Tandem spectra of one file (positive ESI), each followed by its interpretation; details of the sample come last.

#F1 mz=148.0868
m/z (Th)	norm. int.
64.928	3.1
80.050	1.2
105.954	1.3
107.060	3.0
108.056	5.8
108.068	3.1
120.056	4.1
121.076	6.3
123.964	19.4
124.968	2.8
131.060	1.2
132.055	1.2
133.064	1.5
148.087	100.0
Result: Ion formula probably C8H10N3+. RT = 382 s

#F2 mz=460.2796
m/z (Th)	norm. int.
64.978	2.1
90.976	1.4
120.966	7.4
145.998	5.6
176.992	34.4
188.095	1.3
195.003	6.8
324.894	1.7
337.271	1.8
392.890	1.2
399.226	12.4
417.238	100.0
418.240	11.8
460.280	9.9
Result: A weak lead: LPE O-16:1, C21H44NO6P, [M+Na]+. RT = 382 s.
Annotated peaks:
  145.998: C2H6NNaO3P+
  176.992: C3H7NaO5P+
  195.003: C3H9NaO6P+
  399.226: C19H37NaO5P+ (C2H7NO lost)
  417.238: C19H39NaO6P+ (C2H5N lost)
  460.280: precursor

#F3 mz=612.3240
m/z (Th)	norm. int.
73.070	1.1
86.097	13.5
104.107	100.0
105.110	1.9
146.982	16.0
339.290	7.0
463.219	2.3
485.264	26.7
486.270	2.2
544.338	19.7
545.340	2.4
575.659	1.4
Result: Fragments with one fitting formula: 104.107 C5H14NO+, 86.097 C5H12N+. Possible markers: 104.107 (choline). RT = 383 s

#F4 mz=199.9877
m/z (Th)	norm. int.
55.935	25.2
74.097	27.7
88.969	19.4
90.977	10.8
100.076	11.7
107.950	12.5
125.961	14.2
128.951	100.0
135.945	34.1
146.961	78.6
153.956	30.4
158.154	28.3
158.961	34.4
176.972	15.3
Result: Reads as inorganic or metal-containing ion. RT = 383 s

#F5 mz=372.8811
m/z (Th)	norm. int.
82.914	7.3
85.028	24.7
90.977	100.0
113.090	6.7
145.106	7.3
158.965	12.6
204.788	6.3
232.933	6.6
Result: Reads as inorganic or metal-containing ion. RT = 383 s

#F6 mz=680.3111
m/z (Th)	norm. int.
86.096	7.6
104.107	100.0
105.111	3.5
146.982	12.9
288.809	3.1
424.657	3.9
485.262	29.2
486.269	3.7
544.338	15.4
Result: Fragments with one fitting formula: 104.107 C5H14NO+, 86.096 C5H12N+. Possible markers: 104.107 (choline). RT = 384 s

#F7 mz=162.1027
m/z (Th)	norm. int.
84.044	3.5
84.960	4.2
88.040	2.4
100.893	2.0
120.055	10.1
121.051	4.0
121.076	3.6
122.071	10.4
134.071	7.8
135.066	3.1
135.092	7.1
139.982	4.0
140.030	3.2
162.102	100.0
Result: Ion formula probably C9H12N3+. RT = 385 s

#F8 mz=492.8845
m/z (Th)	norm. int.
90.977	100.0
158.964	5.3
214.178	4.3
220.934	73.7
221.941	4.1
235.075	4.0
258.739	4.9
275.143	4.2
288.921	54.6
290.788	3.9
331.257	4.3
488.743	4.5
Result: Reads as inorganic or metal-containing ion. RT = 386 s
